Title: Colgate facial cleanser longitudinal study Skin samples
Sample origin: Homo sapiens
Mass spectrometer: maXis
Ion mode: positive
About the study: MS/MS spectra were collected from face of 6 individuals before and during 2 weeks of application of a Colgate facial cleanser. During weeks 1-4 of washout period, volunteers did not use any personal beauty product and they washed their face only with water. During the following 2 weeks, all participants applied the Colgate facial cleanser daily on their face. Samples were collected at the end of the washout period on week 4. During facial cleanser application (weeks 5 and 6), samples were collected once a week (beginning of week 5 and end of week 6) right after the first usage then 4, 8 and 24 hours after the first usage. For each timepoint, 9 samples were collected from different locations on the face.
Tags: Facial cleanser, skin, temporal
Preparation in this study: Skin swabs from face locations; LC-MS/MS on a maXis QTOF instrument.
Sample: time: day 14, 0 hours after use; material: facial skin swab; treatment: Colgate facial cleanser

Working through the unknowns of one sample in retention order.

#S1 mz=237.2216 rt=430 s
97.1017	4% "C7H13+"
109.0919	2%
125.0969	3% "C8H13O+"
136.1227	4%
137.1358	2%
149.1325	4% "C11H17+"
163.1475	4% "C12H19+"
219.2087	17% "C16H27+"
220.2176	4%
237.2216	100% "precursor"
Call: Ion C16H29O+, likely [M+H]+ of C16H28O; structure open.

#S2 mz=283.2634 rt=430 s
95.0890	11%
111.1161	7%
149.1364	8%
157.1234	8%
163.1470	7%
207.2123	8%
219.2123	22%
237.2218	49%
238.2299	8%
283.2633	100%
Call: The ion is C18H35O2+. This scan alone may not settle the call.

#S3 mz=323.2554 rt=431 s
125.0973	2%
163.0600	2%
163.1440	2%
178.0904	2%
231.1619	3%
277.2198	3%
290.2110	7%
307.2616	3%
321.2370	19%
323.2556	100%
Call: The ion is C20H35O3+. This scan alone may not settle the call.

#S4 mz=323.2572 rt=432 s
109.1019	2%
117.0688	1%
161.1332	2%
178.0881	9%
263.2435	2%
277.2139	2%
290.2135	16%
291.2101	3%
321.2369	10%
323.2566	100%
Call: The ion is C20H35O3+. This scan alone may not settle the call.

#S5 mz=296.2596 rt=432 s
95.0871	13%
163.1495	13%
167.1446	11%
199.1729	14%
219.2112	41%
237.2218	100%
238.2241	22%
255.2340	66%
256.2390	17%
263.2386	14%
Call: Tentative composition C18H34NO2+. This scan alone may not settle the call.

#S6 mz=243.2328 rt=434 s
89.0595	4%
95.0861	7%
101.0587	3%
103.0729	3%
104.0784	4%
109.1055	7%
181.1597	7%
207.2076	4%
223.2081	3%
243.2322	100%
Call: The ion is C15H31O2+. This scan alone may not settle the call.

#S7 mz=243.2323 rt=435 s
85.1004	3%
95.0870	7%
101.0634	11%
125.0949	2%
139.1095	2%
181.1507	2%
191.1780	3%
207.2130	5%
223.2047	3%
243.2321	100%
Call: The ion is C15H31O2+. This scan alone may not settle the call.

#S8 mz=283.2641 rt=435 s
95.0855	15% "C7H11+"
97.1012	20% "C7H13+"
111.1172	20% "C8H15+"
225.2240	21%
237.2243	24%
243.2323	100% "C15H31O2+"
247.2453	21%
261.2405	19%
265.2526	29% "C18H33O+"
283.2658	63% "precursor"
Call: A weak lead: FA 16:1 ethyl ester, C18H34O2, [M+H]+. This scan alone may not settle the call.
